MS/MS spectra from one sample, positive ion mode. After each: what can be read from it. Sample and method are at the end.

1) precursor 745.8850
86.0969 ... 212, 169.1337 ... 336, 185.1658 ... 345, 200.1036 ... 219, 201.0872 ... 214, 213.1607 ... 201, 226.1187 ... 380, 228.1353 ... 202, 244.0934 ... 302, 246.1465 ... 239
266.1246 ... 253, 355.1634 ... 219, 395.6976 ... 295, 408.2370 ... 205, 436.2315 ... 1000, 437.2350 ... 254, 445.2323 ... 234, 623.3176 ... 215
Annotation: Fragments with one fitting formula: 169.1337 C9H17N2O+, 86.0969 C5H12N+. RT 4.0 min.

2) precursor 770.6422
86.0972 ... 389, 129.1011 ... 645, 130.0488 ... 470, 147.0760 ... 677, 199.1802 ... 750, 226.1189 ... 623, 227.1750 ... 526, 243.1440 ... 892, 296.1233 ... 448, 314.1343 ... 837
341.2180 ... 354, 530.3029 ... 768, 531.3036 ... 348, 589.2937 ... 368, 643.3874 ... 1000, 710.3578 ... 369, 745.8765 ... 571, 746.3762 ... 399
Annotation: Fragments with one fitting formula: 147.0760 C5H11N2O3+. RT 4.0 min.

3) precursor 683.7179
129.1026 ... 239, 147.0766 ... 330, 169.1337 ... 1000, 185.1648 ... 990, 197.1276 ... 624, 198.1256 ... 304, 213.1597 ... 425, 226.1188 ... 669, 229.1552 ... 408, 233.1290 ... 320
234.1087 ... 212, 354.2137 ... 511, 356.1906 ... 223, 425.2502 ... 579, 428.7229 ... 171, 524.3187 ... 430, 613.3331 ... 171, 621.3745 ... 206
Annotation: Fragments with one fitting formula: 169.1337 C9H17N2O+, 147.0766 C5H11N2O3+, 129.1026 C6H13N2O+. RT 4.0 min.

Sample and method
Source given for the study: food metagenome
Instrument: maXis
Extract: ethanol-water
Material: food
Method: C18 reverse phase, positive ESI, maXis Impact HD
Project: GFOP - Food - Plate1-26;28
